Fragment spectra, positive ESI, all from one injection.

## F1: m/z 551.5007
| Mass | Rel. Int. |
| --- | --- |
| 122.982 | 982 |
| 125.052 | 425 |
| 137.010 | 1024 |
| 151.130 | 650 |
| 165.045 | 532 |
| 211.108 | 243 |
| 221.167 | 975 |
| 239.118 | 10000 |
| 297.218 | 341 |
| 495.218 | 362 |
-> The ion is C35H67O4+. This scan alone may not settle the call. Retention time: 1685 s.

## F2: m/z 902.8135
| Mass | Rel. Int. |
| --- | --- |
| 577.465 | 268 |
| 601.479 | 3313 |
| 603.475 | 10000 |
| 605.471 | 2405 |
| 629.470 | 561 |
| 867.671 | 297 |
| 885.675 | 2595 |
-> Tentative composition C57H108NO6+. Much of the strong signal is not assigned to this ion. Retention time: 1687 s.

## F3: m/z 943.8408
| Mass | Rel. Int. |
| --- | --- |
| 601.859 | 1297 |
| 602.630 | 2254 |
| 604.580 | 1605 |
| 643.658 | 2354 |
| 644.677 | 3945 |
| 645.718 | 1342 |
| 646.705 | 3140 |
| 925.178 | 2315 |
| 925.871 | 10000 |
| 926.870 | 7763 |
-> Tentative composition C59H111N2O6+. This ion alone may not settle the call. Retention time: 1690 s.

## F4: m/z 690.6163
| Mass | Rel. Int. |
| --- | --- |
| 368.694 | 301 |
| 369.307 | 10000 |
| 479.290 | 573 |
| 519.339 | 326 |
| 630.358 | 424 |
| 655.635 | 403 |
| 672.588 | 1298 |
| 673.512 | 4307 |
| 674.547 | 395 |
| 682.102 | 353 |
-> Tentative composition C47H80NO2+. This scan alone may not settle the call. Much of the strong signal is not assigned to this ion. Retention time: 1690 s.

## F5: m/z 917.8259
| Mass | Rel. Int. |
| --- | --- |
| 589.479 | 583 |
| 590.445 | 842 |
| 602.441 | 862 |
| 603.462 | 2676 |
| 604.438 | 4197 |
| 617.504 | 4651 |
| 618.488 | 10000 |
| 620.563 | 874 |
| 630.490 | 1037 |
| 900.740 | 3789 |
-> Tentative composition C57H109N2O6+. This ion alone may not settle the call. Retention time: 1694 s.

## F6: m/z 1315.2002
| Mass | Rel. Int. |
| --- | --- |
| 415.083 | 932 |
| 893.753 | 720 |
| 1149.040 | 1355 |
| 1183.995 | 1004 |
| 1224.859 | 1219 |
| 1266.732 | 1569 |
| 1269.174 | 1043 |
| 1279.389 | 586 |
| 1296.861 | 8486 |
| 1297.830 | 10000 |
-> The ion is C90H156NO4+. This ion alone may not settle the call. Much of the strong signal is not assigned to this ion. Retention time: 1700 s.

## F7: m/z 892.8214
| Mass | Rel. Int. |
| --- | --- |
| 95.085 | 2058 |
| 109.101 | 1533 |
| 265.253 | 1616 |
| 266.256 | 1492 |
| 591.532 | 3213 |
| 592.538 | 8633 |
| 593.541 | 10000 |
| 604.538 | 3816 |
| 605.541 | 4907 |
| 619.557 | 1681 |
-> Tentative composition C56H108NO6+. The selected precursor is its M+2 isotope peak. Retention time: 1700 s.

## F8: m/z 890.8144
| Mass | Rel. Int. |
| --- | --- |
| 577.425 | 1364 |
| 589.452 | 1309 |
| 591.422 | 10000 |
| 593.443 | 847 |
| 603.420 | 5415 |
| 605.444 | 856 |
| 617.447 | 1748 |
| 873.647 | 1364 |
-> The ion is C56H108NO6+. This scan alone may not settle the call. Much of the strong signal is not assigned to this ion. Retention time: 1702 s.

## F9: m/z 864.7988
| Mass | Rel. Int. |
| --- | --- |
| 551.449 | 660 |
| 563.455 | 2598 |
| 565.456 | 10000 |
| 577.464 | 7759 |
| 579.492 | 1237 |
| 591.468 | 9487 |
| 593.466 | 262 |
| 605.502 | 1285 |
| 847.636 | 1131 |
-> The ion is C54H106NO6+. This scan alone may not settle the call. Much of the strong signal is not assigned to this ion. Retention time: 1702 s.

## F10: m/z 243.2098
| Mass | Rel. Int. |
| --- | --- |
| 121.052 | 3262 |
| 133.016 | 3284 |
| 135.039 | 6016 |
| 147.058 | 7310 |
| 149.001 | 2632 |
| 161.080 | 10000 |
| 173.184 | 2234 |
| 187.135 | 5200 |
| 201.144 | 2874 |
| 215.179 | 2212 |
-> The ion is C18H27+. This scan alone may not settle the call. Much of the strong signal is not assigned to this ion. Retention time: 1702 s.

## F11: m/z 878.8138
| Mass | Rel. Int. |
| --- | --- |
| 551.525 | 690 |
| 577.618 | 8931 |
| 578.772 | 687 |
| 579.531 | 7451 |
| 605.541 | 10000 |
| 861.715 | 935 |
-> The ion is C55H108NO6+. Retention time: 1709 s.

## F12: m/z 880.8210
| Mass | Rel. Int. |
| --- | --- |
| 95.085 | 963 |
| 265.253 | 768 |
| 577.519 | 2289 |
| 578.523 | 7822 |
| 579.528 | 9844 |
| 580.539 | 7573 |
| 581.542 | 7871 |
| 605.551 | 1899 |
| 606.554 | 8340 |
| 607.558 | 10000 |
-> The ion is C55H108NO6+. The selected precursor is its M+2 isotope peak. Retention time: 1710 s.

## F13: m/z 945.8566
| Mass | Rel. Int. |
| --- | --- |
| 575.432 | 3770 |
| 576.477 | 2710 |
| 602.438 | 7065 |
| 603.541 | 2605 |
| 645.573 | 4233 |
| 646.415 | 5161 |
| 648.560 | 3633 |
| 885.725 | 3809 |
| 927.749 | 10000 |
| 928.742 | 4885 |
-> Tentative composition C59H113N2O6+. This ion alone may not settle the call. Much of the strong signal is not assigned to this ion. Retention time: 1712 s.

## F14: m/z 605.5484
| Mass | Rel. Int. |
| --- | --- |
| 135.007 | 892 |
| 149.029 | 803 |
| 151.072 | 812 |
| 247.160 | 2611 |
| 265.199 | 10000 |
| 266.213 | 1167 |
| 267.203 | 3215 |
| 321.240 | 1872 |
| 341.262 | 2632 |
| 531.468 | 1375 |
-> The ion is C39H73O4+. This scan alone may not settle the call. Retention time: 1714 s.

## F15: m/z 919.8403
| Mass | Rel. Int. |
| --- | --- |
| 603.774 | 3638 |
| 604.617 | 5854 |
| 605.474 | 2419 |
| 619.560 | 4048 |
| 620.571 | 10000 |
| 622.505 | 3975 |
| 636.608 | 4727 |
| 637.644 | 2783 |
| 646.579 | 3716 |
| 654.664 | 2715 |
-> Tentative composition C57H111N2O6+. This ion alone may not settle the call. Retention time: 1714 s.

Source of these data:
Source: Homo sapiens
MS platform: LTQ Velos ETD
Sample: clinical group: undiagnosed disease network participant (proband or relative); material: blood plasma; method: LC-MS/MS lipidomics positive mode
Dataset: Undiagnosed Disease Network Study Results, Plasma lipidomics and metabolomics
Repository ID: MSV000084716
